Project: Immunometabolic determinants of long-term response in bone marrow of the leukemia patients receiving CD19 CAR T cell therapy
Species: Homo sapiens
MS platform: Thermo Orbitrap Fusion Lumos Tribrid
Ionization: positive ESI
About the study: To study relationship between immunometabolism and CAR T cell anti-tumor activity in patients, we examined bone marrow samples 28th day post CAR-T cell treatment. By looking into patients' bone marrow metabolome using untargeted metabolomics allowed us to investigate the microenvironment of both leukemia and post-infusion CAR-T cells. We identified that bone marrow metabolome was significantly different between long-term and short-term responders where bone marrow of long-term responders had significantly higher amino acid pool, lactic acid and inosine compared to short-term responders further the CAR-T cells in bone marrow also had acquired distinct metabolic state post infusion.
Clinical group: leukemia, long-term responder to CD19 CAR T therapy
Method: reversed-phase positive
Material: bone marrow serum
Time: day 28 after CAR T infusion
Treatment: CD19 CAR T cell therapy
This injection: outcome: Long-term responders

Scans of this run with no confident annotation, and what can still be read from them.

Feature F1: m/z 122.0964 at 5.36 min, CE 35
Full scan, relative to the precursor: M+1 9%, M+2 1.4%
data = {41.038: (3, "C3H5+ (C5H7N lost)"), 42.034: (8, "C2H4N+ (C6H8 lost)"), 53.038: (6, "C4H5+ (C4H7N lost)"), 56.965: 11, 65.038: (1, "C5H5+ (C3H7N lost)"), 66.046: 1, 70.012: 5, 77.038: (1, "C6H5+ (C2H7N lost)"), 78.997: 1, 79.018: 12, 79.054: (22, "C6H7+ (C2H5N lost)"), 81.070: (6, "C6H9+ (C2H3N lost)"), 88.023: 5, 94.065: 1, 95.049: 2, 97.007: 1, 106.065: (4, "C7H8N+ (CH4 lost)"), 107.073: (5, "C7H9N+•"), 122.096: (100, "C8H12N+ precursor")}
Call: [M+H]+ of C8H11N; a weak lead is 2,4,6-Trimethylpyridine, Cc1cc(C)nc(C)c1 or something close to it. Estimated probability 0.51.
Structure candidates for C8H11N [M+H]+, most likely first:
  0.45 2,4,6-Trimethylpyridine, Cc1cc(C)nc(C)c1
  0.05 2,3,6-trimethylpyridine, Cc1ccc(C)c(C)n1
  0.50 other

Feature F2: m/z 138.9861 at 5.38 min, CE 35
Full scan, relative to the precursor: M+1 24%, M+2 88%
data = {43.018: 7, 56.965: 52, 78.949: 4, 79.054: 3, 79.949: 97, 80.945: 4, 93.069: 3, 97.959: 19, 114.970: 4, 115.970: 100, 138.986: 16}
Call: Reads as inorganic or metal-containing ion. Estimated probability 0.80.

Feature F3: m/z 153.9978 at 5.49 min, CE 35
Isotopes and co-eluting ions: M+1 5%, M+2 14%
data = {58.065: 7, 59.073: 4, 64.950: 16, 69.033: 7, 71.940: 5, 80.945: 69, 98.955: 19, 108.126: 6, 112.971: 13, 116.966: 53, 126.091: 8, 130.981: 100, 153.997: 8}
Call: Reads as inorganic or metal-containing ion. Estimated probability 0.80.

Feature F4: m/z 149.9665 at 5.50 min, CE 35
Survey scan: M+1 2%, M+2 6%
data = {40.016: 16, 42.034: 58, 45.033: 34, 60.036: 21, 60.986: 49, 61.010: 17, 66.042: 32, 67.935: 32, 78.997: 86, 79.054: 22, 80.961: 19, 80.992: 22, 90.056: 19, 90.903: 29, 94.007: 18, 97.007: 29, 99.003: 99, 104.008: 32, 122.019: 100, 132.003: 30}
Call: Unknown.

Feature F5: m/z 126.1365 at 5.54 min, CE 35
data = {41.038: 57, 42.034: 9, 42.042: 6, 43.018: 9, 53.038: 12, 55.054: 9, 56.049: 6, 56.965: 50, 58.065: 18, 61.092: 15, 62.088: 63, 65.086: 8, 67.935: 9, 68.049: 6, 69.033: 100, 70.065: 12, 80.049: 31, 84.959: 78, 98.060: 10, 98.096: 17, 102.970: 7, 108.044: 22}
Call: No confident match or formula. The spectrum may be mixed.

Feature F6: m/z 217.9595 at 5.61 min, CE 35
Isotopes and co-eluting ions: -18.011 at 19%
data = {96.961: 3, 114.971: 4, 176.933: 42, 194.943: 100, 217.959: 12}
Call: Reads as inorganic or metal-containing ion. Estimated probability 0.80.

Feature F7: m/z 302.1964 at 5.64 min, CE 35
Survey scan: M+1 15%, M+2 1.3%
data = {62.060: (6, "C2H8NO+"), 81.070: (13, "C6H9+"), 84.080: (6, "C5H10N+"), 102.091: (100, "C5H12NO+"), 123.116: (24, "C9H15+"), 128.107: 4, 302.196: (8, "C15H28NO5+ precursor")}
Call: [M+H]+ of C15H27NO5; best candidate, uncertain: CC1(C)CC(OC(=O)CCC(=O)O)CC(C)(C)N1CCO. Estimated probability 0.65.
Structure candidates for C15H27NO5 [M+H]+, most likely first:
  0.65 CC1(C)CC(OC(=O)CCC(=O)O)CC(C)(C)N1CCO
  0.05 CC1(C)CC(O)CC(C)(C)N1CCOC(=O)CCC(=O)O
  0.04 CCON1C(C)(C)CC(OC(=O)CCC(=O)O)CC1(C)C
  0.03 CC(O)N1C(C)(C)CC(OC(=O)CCC(=O)O)CC1(C)C
  0.23 other

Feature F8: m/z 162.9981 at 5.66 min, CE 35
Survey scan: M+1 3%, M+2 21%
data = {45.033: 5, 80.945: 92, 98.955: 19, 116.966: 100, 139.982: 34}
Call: Reads as inorganic or metal-containing ion. Estimated probability 0.80.

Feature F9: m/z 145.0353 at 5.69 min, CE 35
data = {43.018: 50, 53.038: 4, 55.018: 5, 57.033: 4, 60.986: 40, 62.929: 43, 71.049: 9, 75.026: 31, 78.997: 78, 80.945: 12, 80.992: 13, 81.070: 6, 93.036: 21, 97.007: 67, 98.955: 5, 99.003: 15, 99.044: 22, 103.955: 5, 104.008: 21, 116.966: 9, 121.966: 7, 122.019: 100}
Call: Small ions: 99.044 C5H7O2+, 71.049 C4H7O+, 55.018 C3H3O+, 43.018 C2H3O+. The spectrum may be mixed.

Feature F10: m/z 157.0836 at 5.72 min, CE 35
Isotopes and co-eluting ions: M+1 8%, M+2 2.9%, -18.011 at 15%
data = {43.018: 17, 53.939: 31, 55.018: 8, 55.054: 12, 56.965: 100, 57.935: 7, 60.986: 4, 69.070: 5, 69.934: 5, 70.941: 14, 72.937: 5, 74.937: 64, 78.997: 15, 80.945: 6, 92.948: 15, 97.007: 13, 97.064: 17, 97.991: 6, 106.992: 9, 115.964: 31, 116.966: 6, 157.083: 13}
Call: Small ions: 97.064 C6H9O+.

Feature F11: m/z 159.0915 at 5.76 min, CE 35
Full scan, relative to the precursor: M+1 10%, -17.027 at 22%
data = {55.934: 37, 71.929: 5, 72.937: 20, 90.947: 6, 91.054: (5, "C7H7+ (C3H4N2 lost)"), 96.961: 4, 105.069: (7, "C8H9+ (C2H2N2 lost)"), 114.971: 8, 115.054: (45, "C9H7+ (CH4N2 lost)"), 116.049: (5, "C8H6N+ (C2H5N lost)"), 117.057: (55, "C8H7N+•"), 118.065: (4, "C8H8N+ (C2H3N lost)"), 130.065: (43, "C9H8N+ (CH3N lost)"), 132.080: (100, "C9H10N+ (HCN lost)"), 142.065: (17, "C10H8N+ (NH3 lost)"), 159.091: (66, "C10H11N2+ precursor")}
Call: Likely formula C10H10N2 ([M+H]+, ion C10H11N2+). Estimated probability 0.77.
Structure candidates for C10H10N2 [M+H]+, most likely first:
  0.14 1,2,3,4-tetrahydropyrrolo[2,3-b]indole, c1ccc2c3c([nH]c2c1)NCC3
  0.86 other

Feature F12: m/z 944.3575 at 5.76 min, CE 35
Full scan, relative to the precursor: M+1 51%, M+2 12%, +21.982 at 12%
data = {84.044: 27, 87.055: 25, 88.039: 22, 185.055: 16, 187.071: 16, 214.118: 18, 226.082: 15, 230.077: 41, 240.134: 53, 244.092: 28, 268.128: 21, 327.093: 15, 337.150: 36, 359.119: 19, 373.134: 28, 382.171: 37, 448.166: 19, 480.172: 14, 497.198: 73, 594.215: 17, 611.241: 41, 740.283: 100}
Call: Small ions: 88.039 C3H6NO2+, 87.055 C3H7N2O+, 84.044 C4H6NO+. Often a marker: 84.044 (glutamate or glutamine fragment); isomers are possible.

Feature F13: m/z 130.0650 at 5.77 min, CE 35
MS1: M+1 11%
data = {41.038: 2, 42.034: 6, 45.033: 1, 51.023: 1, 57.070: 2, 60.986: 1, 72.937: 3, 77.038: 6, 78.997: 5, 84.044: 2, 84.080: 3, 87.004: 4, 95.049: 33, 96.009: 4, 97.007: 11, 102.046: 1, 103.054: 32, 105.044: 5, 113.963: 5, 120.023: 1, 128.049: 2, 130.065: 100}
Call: The ion is C9H8N+. Possibly formed in the source.

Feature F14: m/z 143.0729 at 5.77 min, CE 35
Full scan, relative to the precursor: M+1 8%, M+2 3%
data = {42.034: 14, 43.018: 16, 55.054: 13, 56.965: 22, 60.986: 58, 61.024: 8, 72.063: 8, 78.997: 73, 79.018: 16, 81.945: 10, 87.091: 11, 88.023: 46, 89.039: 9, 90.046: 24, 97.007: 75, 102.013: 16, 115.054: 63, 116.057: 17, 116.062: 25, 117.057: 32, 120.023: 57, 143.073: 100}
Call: Precursor loses HCN to 116.062. Small ions: 115.054 C9H7+, 89.039 C7H5+.

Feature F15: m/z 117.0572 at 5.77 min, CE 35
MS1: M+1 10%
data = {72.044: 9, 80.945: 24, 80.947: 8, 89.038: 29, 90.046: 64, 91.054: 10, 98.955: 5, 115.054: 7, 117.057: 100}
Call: Precursor loses HCN to 90.046. Small ions: 89.038 C7H5+.

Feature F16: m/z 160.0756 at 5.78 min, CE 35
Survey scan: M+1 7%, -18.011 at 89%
data = {43.018: (11, "C2H3O+"), 55.934: 8, 56.942: 17, 72.937: 27, 90.947: 7, 91.054: (25, "C7H7+ (C3H3NO lost)"), 105.070: (11, "C8H9+ (C2HNO lost)"), 113.963: 17, 115.054: (58, "C9H7+ (CH3NO lost)"), 116.057: 36, 116.966: 8, 117.057: (62, "C8H7N+•"), 118.060: 33, 118.065: (100, "C8H8N+ (C2H2O lost)"), 130.065: (29, "C9H8N+ (CH2O lost)"), 131.068: 23, 131.073: 8, 132.080: (80, "C9H10N+ (CO lost)"), 133.084: 54, 142.065: (15, "C10H8N+ (H2O lost)"), 143.068: 13, 160.075: (69, "C10H10NO+ precursor")}
Call: Likely formula C10H9NO ([M+H]+, ion C10H10NO+). Estimated probability 0.71.
Structure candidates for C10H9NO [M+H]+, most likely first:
  0.10 Indole-3-acetaldehyde, O=CCc1c[nH]c2ccccc12
  0.90 other

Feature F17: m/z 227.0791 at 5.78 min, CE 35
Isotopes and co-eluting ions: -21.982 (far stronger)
data = {43.018: (51, "C2H3O+"), 45.995: 34, 55.054: (45, "C4H7+"), 55.934: 99, 67.054: (39, "C5H7+"), 68.992: 34, 69.070: (37, "C5H9+"), 70.052: 35, 81.070: (62, "C6H9+"), 91.054: (73, "C7H7+"), 91.955: 33, 92.057: 50, 95.049: (43, "C6H7O+"), 96.005: (100, "C2H3NNaO2+"), 114.971: 40, 116.966: 49, 121.064: (48, "C8H9O+"), 123.080: (43, "C8H11O+"), 172.855: 34, 176.864: 33, 182.057: (62, "C10H9NNaO+ (CH3NO lost)"), 227.080: (41, "C11H12N2NaO2+ precursor")}
Call: [M+Na]+ of C11H12N2O2; best candidate, uncertain: Tryptophan, NC(Cc1c[nH]c2ccccc12)C(=O)O. This ion alone may not settle the call. Estimated probability 0.65.

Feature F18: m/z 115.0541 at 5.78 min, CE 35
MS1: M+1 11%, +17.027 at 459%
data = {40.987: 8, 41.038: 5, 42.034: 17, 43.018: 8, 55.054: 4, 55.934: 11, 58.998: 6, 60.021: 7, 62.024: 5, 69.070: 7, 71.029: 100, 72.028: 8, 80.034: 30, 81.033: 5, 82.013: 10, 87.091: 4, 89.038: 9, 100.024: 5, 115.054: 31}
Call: The ion is C9H7+. This ion alone may not settle the call. Much of the strong signal is not assigned to this ion.

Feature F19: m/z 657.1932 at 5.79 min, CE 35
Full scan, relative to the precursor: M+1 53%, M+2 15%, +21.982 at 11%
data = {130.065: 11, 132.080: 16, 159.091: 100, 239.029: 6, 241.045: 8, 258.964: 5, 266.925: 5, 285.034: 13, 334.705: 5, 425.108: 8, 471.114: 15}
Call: Small ions: 159.091 C10H11N2+, 132.080 C9H10N+, 130.065 C9H8N+. Often a marker: 159.091 (tryptophan immonium); isomers are possible. Tentative formulas, best first: C23H39N4O14P2+ (score 0.42, explains 94%).

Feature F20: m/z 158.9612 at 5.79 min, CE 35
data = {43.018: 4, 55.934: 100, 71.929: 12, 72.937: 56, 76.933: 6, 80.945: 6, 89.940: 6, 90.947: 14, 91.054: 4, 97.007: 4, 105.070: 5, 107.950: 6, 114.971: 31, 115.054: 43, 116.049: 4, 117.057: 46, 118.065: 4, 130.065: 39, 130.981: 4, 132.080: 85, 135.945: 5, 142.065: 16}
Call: Reads as inorganic or metal-containing ion. Estimated probability 0.80. The spectrum may be mixed.

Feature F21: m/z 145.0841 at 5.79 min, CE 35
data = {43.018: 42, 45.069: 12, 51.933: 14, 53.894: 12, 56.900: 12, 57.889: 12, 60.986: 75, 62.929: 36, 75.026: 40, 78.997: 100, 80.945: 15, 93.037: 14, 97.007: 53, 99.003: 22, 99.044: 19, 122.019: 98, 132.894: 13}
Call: The ion is C10H10N+. What was isolated is the M+1 isotope of that ion. The spectrum may be mixed.

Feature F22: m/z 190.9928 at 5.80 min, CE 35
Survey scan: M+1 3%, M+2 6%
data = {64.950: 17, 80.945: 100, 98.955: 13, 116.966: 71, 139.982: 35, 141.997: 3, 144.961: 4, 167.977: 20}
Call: Reads as inorganic or metal-containing ion. Estimated probability 0.80.
